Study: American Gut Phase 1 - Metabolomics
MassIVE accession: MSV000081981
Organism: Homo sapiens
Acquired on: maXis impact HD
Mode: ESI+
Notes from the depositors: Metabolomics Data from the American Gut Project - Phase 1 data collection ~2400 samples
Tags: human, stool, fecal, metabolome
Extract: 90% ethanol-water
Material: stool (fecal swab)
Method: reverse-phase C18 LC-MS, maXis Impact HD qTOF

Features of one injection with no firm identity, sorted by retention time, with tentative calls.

spec = Spectrum(spectrum_id="F1", pepmass=869.3784, rt_seconds=333, m_z=np.array([869.373,865.534,810.371,810.314,809.354,630.304,389.207,343.220,223.150,133.098]), ab=np.array([999,94,100,90,353,107,109,100,79,127]), label=["precursor","","","","C38H58NaO17+","","C24H30NaO3+","","",""])
Assignment: Ion formula probably C40H62NaO19+. A better scan would help confirm this.

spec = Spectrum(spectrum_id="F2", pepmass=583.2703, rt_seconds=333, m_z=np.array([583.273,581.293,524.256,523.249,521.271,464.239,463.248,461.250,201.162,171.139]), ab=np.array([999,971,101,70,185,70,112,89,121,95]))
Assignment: Ion formula probably C27H44NaO12+. A better scan would help confirm this.

spec = Spectrum(spectrum_id="F3", pepmass=725.3337, rt_seconds=334, m_z=np.array([725.338,666.326,665.317,645.307,605.282,545.286,365.211,225.164,177.110,169.099]), ab=np.array([999,87,185,100,87,89,80,82,77,96]), label=["precursor","C34H50O13+•","","","C28H45O14+","","C24H29O3+","C17H21+","",""])
Assignment: Ion formula probably C34H54NaO15+. A better scan would help confirm this.

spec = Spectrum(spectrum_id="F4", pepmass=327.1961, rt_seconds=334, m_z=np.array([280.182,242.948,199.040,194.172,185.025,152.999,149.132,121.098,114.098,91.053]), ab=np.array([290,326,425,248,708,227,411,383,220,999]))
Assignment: Fragments with one fitting formula: 149.132 C11H17+, 91.053 C7H7+. Commonly read as 91.053 (benzyl or tropylium), though other structures fit.

spec = Spectrum(spectrum_id="F5", pepmass=581.2949, rt_seconds=334, m_z=np.array([581.292,523.290,523.252,521.272,501.269,463.230,462.256,461.248,261.183,201.164]), ab=np.array([999,76,83,243,124,74,74,107,127,97]), label=["precursor","C28H43O9+","","","C25H41O10+","","C24H39NaO7+•","C24H38NaO7+","C15H26NaO2+","C15H21+"])
Assignment: Ion formula probably C28H46NaO11+. A better scan would help confirm this.

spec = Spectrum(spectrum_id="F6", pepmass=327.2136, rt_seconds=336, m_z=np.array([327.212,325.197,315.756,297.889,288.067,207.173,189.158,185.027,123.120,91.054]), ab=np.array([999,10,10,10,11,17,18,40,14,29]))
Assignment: Composition C16H32NaO5+; not identified further. This ion alone may not settle the call.

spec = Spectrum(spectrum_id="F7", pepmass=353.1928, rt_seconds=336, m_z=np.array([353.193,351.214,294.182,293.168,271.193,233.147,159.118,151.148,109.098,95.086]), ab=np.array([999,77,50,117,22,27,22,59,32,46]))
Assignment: Ion formula probably C17H30NaO6+.

spec = Spectrum(spectrum_id="F8", pepmass=271.1894, rt_seconds=336, m_z=np.array([271.192,238.114,152.153,151.148,138.135,115.836,109.103,95.085,82.075,81.071]), ab=np.array([94,80,148,328,60,56,106,999,76,194]), label=["precursor","","","C11H19+","","","","C7H11+","","C6H9+"])
Assignment: Likely formula C15H26O4 ([M+H]+, ion C15H27O4+). A better scan would help confirm this.

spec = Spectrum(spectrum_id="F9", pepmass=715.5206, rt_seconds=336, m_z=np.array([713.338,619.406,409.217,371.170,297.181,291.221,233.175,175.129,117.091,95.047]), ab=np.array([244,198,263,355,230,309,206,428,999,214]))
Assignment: Ion formula probably C36H75O13+. A better scan would help confirm this. Much of the strong signal is not assigned to this ion.

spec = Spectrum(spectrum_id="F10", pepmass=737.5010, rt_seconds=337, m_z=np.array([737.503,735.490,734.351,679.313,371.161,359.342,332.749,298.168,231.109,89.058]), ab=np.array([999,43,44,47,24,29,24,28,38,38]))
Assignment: Ion formula probably C36H74NaO13+. This ion alone may not settle the call.

spec = Spectrum(spectrum_id="F11", pepmass=454.3372, rt_seconds=338, m_z=np.array([454.335,438.311,437.311,200.173,199.169]), ab=np.array([137,60,201,135,999]), label=["precursor","","C22H45O8+","","C12H23O2+ (*CCOC(=O)CCCCCCCCC)"])
Assignment: Likely CCCCCCCCCC(=O)OCCOCCOCCOCCOCCOCCO (C22H44O8, [M+NH4]+). Likely class: Fatty Acyls.
Possible structures for C22H44O8 [M+NH4]+ (probability): CCCCCCCCCC(=O)OCCOCCOCCOCCOCCOCCO (77%); something else (23%)

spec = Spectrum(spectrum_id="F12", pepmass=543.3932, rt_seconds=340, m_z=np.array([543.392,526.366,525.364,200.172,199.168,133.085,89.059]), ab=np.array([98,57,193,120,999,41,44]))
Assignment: Formula candidates: C31H51N4O4+ 0.09.

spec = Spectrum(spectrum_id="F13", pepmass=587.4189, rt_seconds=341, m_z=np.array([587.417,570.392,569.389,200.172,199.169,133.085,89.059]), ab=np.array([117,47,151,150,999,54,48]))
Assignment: Formula candidates: C38H55N2O3+ 0.19.

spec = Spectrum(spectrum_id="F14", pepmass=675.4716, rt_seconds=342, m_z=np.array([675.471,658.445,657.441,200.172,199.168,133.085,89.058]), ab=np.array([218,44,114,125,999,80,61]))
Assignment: [M+NH4]+ of C32H64O13; best candidate, uncertain: CCCCCCCCCC(=O)OCCOCCOCCOCCOCCOCCOCCOCCOCCOCCOCCO. What was isolated is the M+1 isotope of that ion.

spec = Spectrum(spectrum_id="F15", pepmass=762.5198, rt_seconds=342, m_z=np.array([762.522,745.499,200.173,199.169,133.085,89.059]), ab=np.array([465,57,135,999,82,57]), label=["precursor","","","C12H23O2+ (*CCOC(=O)CCCCCCCCC)","C6H13O3+ (*CCOCCOCCO)","C4H9O2+ (*CCOCCO)"])
Assignment: Likely CCCCCCCCCC(=O)OCCOCCOCCOCCOCCOCCOCCOCCOCCOCCOCCOCCOCCO (C36H72O15, [M+NH4]+). Likely class: Fatty Acyls.
Possible structures for C36H72O15 [M+NH4]+ (probability): CCCCCCCCCC(=O)OCCOCCOCCOCCOCCOCCOCCOCCOCCOCCOCCOCCOCCO (73%); something else (27%)

spec = Spectrum(spectrum_id="F16", pepmass=561.3250, rt_seconds=343, m_z=np.array([561.324,558.369,503.310,501.266,319.229,259.208,227.198,201.164,200.171,199.168]), ab=np.array([999,16,29,32,20,22,19,105,25,50]), label=["precursor","","","C23H42NaO10+","","","","C15H21+","","C12H23O2+"])
Assignment: [M+Na]+ of C26H50O11; best candidate, uncertain: CCCCCCCCCC(=O)OCCOCCOCCOCCOCCOCCOCCOCC(=O)O. A better scan would help confirm this.
Possible structures for C26H50O11 [M+Na]+ (probability): CCCCCCCCCC(=O)OCCOCCOCCOCCOCCOCCOCCOCC(=O)O (63%); something else (37%)

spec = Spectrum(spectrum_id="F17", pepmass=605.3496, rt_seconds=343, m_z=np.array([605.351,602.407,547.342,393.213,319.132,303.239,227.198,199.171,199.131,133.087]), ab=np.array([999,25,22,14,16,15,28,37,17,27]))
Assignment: Composition C28H54NaO12+; not identified further. A better scan would help confirm this.

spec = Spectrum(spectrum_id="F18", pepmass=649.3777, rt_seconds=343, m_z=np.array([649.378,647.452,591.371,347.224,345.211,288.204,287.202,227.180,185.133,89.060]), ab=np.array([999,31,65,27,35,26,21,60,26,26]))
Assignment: Ion formula probably C30H58NaO13+. A better scan would help confirm this.

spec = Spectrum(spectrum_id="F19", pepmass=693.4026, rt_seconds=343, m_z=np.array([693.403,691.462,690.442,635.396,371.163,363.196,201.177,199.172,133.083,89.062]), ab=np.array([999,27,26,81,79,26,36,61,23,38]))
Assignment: Ion formula probably C32H62NaO14+. This ion alone may not settle the call.

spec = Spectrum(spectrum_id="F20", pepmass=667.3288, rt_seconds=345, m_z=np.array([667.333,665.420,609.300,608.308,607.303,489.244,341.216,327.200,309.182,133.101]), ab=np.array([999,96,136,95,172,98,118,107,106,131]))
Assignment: Ion formula probably C32H52NaO13+. A better scan would help confirm this.

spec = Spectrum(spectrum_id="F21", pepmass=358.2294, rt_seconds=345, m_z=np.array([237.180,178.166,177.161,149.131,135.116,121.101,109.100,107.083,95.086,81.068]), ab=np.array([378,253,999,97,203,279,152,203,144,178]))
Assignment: Fragments with one fitting formula: 135.116 C10H15+, 121.101 C9H13+, 109.100 C8H13+, 95.086 C7H11+.

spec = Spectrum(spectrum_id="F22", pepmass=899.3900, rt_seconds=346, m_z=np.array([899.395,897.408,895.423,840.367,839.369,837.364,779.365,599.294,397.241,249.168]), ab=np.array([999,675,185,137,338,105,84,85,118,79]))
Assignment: Neutral losses: C2H4O2 to 839.369.

spec = Spectrum(spectrum_id="F23", pepmass=669.3096, rt_seconds=347, m_z=np.array([669.311,667.327,609.289,607.302,549.272,547.286,489.243,487.276,227.179,133.088]), ab=np.array([999,370,283,92,114,65,64,105,292,88]), label=["precursor","","","","","C28H44NaO9+","C25H38NaO8+","C21H43O12+","C17H23+",""])
Assignment: Ion formula probably C31H50NaO14+.

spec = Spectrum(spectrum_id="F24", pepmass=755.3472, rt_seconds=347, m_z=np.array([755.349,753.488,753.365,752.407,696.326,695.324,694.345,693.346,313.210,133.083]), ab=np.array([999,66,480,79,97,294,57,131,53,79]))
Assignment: Ion formula probably C35H56NaO16+. This ion alone may not settle the call.

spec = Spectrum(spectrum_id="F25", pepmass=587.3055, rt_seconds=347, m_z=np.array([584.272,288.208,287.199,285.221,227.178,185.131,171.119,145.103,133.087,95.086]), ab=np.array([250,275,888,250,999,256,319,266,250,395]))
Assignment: Ion formula probably C29H47O12+.

spec = Spectrum(spectrum_id="F26", pepmass=664.3529, rt_seconds=348, m_z=np.array([664.357,609.290,588.310,587.307,585.322,549.265,287.199,227.180,145.100,143.084]), ab=np.array([253,160,305,795,190,194,382,999,220,176]), label=["precursor","","","C29H47O12+","","C29H41O10+","C19H27O2+","C17H23+","",""])
Assignment: Ion formula probably C31H54NO14+. This ion alone may not settle the call.

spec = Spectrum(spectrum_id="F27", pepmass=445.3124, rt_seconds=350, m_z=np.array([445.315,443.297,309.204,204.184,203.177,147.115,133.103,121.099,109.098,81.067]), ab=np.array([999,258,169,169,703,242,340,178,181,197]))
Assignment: Not annotated.

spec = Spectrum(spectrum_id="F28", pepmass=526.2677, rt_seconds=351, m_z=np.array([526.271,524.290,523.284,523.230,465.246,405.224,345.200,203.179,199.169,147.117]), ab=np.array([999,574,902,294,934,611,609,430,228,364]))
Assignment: Fragments with one fitting formula: 147.117 C11H15+.

spec = Spectrum(spectrum_id="F29", pepmass=291.2524, rt_seconds=353, m_z=np.array([233.846,228.203,195.021,182.186,151.097,133.086,102.089,89.059,85.099,83.087]), ab=np.array([77,71,77,96,999,186,79,370,150,90]), label=["","","","","C6H15O4+","","","","",""])
Assignment: [M+H]+ of C16H34O4; a weak lead is 2-[2-(2-decoxyethoxy)ethoxy]ethanol, CCCCCCCCCCOCCOCCOCCO or something close to it. Likely class: Organooxygen compounds. A better scan would help confirm this.
Possible structures for C16H34O4 [M+H]+ (probability): 2-[2-(2-decoxyethoxy)ethoxy]ethanol, CCCCCCCCCCOCCOCCOCCO (50%); 2-[2-[2-(2-methylnonoxy)ethoxy]ethoxy]ethanol, CCCCCCCC(C)COCCOCCOCCO (3%); 2-[2-[2-(3-methylnonoxy)ethoxy]ethoxy]ethanol, CCCCCCC(C)CCOCCOCCOCCO (3%); something else (44%)

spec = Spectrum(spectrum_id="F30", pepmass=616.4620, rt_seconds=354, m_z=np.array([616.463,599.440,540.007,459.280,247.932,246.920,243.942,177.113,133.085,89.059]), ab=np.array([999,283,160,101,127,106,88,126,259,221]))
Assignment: Ion formula probably C30H66NO11+.
